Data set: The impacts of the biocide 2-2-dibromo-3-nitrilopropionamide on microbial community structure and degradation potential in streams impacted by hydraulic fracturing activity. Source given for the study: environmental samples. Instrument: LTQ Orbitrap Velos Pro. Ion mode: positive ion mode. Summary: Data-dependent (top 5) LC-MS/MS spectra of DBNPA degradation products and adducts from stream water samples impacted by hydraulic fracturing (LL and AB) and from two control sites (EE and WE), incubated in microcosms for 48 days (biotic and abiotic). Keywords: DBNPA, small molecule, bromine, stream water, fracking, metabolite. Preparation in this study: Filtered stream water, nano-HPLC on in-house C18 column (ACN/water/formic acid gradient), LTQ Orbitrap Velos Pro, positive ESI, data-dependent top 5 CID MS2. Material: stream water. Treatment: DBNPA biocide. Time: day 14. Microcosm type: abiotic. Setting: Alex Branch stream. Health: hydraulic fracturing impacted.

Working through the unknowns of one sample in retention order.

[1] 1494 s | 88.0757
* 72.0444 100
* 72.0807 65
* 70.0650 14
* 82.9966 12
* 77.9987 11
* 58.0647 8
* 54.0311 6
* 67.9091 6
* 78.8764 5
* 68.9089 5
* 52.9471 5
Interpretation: Fragments with one fitting formula: 72.0807 C4H10N+, 72.0444 C3H6NO+, 70.0650 C4H8N+, 58.0647 C3H8N+.

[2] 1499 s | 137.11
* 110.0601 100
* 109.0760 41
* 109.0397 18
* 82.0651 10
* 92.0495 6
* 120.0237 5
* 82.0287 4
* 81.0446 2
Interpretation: No annotation.

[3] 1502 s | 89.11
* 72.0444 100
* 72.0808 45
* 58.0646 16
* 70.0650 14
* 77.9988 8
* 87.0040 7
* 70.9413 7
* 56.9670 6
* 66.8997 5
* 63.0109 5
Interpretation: Not annotated.

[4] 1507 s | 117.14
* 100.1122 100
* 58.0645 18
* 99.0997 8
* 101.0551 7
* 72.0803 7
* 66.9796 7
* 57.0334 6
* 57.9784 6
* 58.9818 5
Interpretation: Fragments with one fitting formula: 100.1122 C6H14N+, 72.0803 C4H10N+, 58.0645 C3H8N+.

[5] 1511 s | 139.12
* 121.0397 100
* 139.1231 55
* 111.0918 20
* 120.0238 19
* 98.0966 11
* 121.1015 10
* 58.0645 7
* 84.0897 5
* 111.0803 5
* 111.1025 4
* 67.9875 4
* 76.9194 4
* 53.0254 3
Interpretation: Fragments with one fitting formula: 58.0645 C3H8N+.

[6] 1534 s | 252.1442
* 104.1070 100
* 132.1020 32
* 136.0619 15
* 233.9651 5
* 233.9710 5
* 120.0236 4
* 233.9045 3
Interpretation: Fragments with one fitting formula: 104.1070 C5H14NO+. Often a marker: 104.1070 (choline); isomers are possible.

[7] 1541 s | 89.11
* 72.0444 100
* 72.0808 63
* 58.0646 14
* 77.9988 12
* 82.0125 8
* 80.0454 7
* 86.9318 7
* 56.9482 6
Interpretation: Unassigned.

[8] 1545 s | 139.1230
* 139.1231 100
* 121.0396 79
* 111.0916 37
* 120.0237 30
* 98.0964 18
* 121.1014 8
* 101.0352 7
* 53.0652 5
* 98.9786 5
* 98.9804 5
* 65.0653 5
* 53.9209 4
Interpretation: Fragments with one fitting formula: 111.0916 C6H11N2+, 98.0964 C6H12N+.

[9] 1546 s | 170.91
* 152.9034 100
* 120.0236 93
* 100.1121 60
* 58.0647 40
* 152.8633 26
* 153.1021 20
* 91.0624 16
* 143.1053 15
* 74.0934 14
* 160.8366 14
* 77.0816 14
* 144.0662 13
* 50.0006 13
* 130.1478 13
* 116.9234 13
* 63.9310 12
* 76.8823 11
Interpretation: Unassigned.

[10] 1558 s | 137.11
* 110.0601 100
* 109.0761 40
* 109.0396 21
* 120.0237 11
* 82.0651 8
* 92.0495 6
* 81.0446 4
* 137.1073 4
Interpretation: Unknown.

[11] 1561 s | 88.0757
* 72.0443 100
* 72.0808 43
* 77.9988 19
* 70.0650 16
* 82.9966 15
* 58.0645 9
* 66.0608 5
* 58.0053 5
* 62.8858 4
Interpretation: Fragments with one fitting formula: 72.0808 C4H10N+, 72.0443 C3H6NO+, 70.0650 C4H8N+, 58.0645 C3H8N+. Often a marker: 70.0650 (proline immonium); isomers are possible.

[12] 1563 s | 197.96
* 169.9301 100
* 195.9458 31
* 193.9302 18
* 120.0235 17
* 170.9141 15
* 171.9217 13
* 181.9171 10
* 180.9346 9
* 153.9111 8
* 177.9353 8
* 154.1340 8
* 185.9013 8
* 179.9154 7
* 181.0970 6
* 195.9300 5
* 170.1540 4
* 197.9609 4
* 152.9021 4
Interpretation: Likely inorganic or metal-containing ion. Confidence 0.80.

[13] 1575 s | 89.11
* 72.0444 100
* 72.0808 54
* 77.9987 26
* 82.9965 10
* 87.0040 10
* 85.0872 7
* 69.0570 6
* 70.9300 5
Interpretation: Not annotated.

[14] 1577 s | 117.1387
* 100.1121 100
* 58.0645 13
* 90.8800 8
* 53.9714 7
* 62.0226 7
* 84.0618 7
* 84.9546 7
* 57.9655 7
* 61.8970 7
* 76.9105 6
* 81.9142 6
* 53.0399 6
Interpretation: Fragments with one fitting formula: 100.1121 C6H14N+, 58.0645 C3H8N+.

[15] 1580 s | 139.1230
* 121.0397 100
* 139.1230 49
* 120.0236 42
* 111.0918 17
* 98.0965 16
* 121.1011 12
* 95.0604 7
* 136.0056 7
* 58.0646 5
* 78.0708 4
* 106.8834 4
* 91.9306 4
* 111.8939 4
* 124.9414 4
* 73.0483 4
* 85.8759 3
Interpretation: Fragments with one fitting formula: 111.0918 C6H11N2+, 98.0965 C6H12N+, 95.0604 C5H7N2+.

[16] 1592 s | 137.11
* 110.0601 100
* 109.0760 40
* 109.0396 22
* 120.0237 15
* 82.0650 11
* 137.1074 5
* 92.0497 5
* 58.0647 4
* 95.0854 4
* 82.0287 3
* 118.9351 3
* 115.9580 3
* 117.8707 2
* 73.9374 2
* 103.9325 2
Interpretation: No annotation.

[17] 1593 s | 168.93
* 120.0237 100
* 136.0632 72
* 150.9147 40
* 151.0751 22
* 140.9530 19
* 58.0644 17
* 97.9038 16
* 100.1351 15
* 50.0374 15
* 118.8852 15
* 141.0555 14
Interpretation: Not annotated.

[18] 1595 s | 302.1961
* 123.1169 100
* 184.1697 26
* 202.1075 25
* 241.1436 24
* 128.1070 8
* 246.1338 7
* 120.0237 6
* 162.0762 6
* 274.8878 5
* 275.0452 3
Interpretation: Fragments with one fitting formula: 123.1169 C9H15+.

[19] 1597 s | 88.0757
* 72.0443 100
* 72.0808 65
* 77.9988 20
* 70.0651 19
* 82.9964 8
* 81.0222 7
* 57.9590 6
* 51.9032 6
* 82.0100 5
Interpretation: Fragments with one fitting formula: 72.0808 C4H10N+, 72.0443 C3H6NO+, 70.0651 C4H8N+. Often a marker: 70.0651 (proline immonium); isomers are possible.

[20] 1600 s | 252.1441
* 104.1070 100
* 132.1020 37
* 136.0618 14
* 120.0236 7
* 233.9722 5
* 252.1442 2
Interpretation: Fragments with one fitting formula: 104.1070 C5H14NO+. Often a marker: 104.1070 (choline); isomers are possible.

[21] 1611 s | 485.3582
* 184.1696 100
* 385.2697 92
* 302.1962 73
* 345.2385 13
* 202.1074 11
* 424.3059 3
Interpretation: Not annotated.

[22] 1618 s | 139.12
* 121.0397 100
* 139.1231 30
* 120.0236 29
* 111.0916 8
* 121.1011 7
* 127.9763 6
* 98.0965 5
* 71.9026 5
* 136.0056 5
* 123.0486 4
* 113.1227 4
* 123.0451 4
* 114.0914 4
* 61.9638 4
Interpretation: No confident match or formula.

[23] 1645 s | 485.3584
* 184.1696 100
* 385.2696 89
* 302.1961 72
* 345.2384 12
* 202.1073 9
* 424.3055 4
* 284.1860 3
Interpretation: Unknown.

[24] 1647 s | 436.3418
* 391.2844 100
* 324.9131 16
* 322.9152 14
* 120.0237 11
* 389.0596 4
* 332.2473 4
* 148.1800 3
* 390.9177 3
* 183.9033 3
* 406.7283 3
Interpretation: Unassigned.

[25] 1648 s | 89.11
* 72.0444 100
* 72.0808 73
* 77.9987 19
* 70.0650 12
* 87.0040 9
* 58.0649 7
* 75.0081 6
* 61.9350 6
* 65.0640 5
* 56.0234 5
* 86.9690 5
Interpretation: No annotation.
